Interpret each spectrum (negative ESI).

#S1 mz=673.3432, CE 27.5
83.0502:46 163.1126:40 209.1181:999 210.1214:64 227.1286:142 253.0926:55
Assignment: Likely the lipid MGDG 24:4;O4 (C33H54O14, [M-H]-).
Peak assignments: 253.0926 = C9H17O8-; 227.1286 = C12H19O4-; 209.1181 = C12H17O3-; 163.1126 = C11H15O-; 83.0502 = C5H7O-

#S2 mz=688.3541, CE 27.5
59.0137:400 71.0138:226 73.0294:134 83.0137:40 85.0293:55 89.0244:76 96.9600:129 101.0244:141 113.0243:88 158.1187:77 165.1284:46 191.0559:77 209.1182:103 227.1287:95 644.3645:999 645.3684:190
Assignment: Precursor loses CO2 to 644.3645. By mass alone: 158.1187 C8H16NO2-, 113.0243 C5H5O3-, 101.0244 C4H5O3-, 89.0244 C3H5O3-, 85.0293 C4H5O2-, 73.0294 C3H5O2-, 71.0138 C3H3O2-, 59.0137 C2H3O2-.

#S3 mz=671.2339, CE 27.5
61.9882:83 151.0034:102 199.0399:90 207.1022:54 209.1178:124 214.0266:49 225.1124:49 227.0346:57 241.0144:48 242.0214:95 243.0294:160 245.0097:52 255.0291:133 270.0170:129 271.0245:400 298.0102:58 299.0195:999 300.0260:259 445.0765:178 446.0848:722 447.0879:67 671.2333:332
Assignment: Best ion formula, uncertain: C34H39O14-.
Peak assignments: 671.2333 = precursor; 227.0346 = C13H7O4-; 207.1022 = C12H15O3-; 199.0399 = C12H7O3-

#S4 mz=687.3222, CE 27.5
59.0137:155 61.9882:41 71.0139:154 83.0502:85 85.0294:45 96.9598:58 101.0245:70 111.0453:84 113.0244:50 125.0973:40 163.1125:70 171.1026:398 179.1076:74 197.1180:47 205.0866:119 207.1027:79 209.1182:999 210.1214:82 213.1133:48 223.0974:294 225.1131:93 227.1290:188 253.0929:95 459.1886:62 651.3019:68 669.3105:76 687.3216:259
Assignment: C33H51O15-; most likely C33H52O15 as [M-H]-. No structure assigned.
Peak assignments: 687.3216 = precursor; 651.3019 = C33H47O13- (2 H2O lost); 459.1886 = C21H31O11-; 253.0929 = C9H17O8-; 227.1290 = C12H19O4-; 225.1131 = C12H17O4-; 223.0974 = C12H15O4-; 213.1133 = C11H17O4-; 209.1182 = C12H17O3-; 207.1027 = C12H15O3-; 205.0866 = C12H13O3-; 197.1180 = C11H17O3-; 179.1076 = C11H15O2-; 171.1026 = C9H15O3-; 163.1125 = C11H15O-; 125.0973 = C8H13O-; 113.0244 = C5H5O3-; 111.0453 = C6H7O2-; 101.0245 = C4H5O3-; 85.0294 = C4H5O2-; 83.0502 = C5H7O-; 71.0139 = C3H3O2-; 59.0137 = C2H3O2-

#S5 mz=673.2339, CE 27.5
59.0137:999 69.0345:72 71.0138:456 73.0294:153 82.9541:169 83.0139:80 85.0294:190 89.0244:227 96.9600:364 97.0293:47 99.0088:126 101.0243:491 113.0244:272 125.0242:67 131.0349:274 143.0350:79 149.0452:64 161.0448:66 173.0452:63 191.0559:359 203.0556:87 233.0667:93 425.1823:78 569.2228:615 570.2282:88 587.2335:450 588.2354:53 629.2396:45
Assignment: C30H41O17-; most likely C30H42O17 as [M-H]-. No structure assigned.
Peak assignments: 425.1823 = C21H29O9-; 233.0667 = C9H13O7-; 191.0559 = C7H11O6-; 173.0452 = C7H9O5-; 149.0452 = C5H9O5-; 143.0350 = C6H7O4-; 131.0349 = C5H7O4-; 125.0242 = C6H5O3-; 113.0244 = C5H5O3-; 101.0243 = C4H5O3-; 99.0088 = C4H3O3-; 97.0293 = C5H5O2-; 89.0244 = C3H5O3-; 85.0294 = C4H5O2-; 83.0139 = C4H3O2-; 73.0294 = C3H5O2-; 71.0138 = C3H3O2-; 69.0345 = C4H5O-; 59.0137 = C2H3O2-

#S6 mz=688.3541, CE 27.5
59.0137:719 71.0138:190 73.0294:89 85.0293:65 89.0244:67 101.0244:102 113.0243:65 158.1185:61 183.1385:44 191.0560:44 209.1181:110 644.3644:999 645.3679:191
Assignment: Precursor loses CO2 to 644.3644. By mass alone: 113.0243 C5H5O3-, 101.0244 C4H5O3-, 89.0244 C3H5O3-, 85.0293 C4H5O2-, 73.0294 C3H5O2-, 71.0138 C3H3O2-, 59.0137 C2H3O2-.

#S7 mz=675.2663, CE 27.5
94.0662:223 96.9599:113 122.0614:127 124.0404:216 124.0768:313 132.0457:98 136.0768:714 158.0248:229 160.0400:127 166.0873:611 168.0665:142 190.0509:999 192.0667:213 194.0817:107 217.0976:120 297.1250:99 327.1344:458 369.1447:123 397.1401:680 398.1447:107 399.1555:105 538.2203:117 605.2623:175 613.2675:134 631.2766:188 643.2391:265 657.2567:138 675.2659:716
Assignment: Precursor loses H2O to 657.2567, CO2 to 631.2766. By mass alone: 136.0768 C8H10NO-, 124.0768 C7H10NO-, 124.0404 C6H6NO2-, 122.0614 C7H8NO-, 94.0662 C6H8N-.

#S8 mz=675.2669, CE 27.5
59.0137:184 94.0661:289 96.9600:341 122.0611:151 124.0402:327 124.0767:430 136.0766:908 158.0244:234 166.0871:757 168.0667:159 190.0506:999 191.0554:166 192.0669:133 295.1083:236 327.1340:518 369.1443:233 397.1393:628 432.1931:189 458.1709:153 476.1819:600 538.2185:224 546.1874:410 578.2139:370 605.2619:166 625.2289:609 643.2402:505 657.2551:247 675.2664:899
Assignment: By mass alone: 168.0667 C8H10NO3-, 124.0767 C7H10NO-, 122.0611 C7H8NO-, 94.0661 C6H8N-, 59.0137 C2H3O2-.

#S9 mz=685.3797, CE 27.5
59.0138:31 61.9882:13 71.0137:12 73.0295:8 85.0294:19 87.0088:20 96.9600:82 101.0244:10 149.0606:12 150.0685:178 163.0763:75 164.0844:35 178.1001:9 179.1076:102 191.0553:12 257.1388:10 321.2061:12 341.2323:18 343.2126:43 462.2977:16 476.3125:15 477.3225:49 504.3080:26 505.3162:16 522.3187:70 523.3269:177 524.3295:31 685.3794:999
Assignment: Best ion formula, uncertain: C35H57O13-.
Peak assignments: 685.3794 = precursor; 477.3225 = C28H45O6-; 343.2126 = C18H31O6-; 179.1076 = C11H15O2-; 164.0844 = C10H12O2-•; 163.0763 = C10H11O2-; 150.0685 = C9H10O2-•; 149.0606 = C9H9O2-; 101.0244 = C4H5O3-; 87.0088 = C3H3O3-; 85.0294 = C4H5O2-; 73.0295 = C3H5O2-; 71.0137 = C3H3O2-; 59.0138 = C2H3O2-

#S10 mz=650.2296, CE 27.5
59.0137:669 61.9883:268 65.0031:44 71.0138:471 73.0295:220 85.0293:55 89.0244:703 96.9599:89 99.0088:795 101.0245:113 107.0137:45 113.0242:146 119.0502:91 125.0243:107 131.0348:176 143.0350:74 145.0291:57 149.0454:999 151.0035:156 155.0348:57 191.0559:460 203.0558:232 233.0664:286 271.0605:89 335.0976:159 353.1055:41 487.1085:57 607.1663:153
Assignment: By mass alone: 113.0242 C5H5O3-, 101.0245 C4H5O3-, 99.0088 C4H3O3-, 89.0244 C3H5O3-, 85.0293 C4H5O2-, 73.0295 C3H5O2-, 71.0138 C3H3O2-, 59.0137 C2H3O2-. Commonly read as 89.0244 (lactate), though other structures fit.

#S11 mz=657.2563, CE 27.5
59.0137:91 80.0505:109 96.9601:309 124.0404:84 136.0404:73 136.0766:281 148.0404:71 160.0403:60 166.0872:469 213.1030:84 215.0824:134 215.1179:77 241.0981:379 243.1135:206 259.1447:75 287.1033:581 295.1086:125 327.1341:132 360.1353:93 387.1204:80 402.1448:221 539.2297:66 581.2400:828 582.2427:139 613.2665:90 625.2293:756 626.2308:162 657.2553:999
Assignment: Precursor loses CO2 to 613.2665. By mass alone: 136.0404 C7H6NO2-, 124.0404 C6H6NO2-, 80.0505 C5H6N-, 59.0137 C2H3O2-.

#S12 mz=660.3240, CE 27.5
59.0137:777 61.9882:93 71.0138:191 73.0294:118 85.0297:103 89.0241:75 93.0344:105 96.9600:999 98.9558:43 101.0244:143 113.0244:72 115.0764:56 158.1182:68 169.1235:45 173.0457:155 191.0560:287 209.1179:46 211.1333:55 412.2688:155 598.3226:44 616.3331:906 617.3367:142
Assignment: Best ion formula, uncertain: C31H50NO14-.

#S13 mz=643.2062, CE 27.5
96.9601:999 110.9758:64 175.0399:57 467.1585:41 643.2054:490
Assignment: Best ion formula, uncertain: C29H39O14S-.
Peak assignments: 643.2054 = precursor; 467.1585 = C22H27O11-; 175.0399 = C10H7O3-; 110.9758 = CH3O4S-; 96.9601 = HO4S-

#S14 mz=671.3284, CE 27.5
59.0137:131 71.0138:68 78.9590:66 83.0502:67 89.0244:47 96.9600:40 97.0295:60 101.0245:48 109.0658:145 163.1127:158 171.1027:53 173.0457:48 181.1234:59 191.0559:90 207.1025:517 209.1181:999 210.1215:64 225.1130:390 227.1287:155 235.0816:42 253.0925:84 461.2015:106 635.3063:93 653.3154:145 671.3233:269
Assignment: C33H51O14-; most likely C33H52O14 as [M-H]-. No structure assigned.
Peak assignments: 671.3233 = precursor; 227.1287 = C12H19O4-; 225.1130 = C12H17O4-; 209.1181 = C12H17O3-; 207.1025 = C12H15O3-; 191.0559 = C7H11O6-; 181.1234 = C11H17O2-; 173.0457 = C7H9O5-; 171.1027 = C9H15O3-; 163.1127 = C11H15O-; 109.0658 = C7H9O-; 101.0245 = C4H5O3-; 97.0295 = C5H5O2-; 89.0244 = C3H5O3-; 83.0502 = C5H7O-; 71.0138 = C3H3O2-; 59.0137 = C2H3O2-

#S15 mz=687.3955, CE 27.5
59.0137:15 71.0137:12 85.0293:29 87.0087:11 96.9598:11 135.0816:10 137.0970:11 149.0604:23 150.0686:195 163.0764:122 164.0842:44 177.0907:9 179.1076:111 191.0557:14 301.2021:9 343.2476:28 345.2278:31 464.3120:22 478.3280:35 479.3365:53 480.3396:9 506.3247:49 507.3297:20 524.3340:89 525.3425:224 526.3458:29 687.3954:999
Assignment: Precursor loses C6H10O5 to 525.3425. By mass alone: 85.0293 C4H5O2-, 71.0137 C3H3O2-, 59.0137 C2H3O2-.

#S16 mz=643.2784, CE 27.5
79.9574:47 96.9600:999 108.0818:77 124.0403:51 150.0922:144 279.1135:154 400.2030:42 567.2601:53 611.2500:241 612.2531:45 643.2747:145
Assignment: By mass alone: 124.0403 C6H6NO2-, 108.0818 C7H10N-.

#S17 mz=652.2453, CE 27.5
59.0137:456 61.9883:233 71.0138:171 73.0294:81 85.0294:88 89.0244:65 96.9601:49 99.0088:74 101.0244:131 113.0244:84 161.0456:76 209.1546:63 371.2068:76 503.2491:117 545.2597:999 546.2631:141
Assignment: By mass alone: 113.0244 C5H5O3-, 101.0244 C4H5O3-, 99.0088 C4H3O3-, 89.0244 C3H5O3-, 85.0294 C4H5O2-, 73.0294 C3H5O2-, 71.0138 C3H3O2-, 59.0137 C2H3O2-.

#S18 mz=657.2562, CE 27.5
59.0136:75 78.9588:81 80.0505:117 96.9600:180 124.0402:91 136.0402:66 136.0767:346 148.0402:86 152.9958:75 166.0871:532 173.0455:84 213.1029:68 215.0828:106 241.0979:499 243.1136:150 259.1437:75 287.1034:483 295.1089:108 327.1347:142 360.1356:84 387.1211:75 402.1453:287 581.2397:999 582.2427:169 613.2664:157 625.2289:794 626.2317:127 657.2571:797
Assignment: Precursor loses CO2 to 613.2664. By mass alone: 136.0767 C8H10NO-, 80.0505 C5H6N-, 59.0136 C2H3O2-.

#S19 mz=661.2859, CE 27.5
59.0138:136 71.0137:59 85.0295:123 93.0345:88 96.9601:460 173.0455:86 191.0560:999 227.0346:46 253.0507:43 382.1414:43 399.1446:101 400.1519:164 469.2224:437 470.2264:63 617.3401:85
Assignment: Best ion formula, uncertain: C34H45O13-.
Peak assignments: 399.1446 = C22H23O7-; 253.0507 = C15H9O4-; 227.0346 = C13H7O4-; 191.0560 = C7H11O6-; 173.0455 = C7H9O5-; 93.0345 = C6H5O-; 85.0295 = C4H5O2-; 71.0137 = C3H3O2-; 59.0138 = C2H3O2-

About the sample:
Species named by the depositors: Calystegia hederacea
Acquired on: Q Exactive
Data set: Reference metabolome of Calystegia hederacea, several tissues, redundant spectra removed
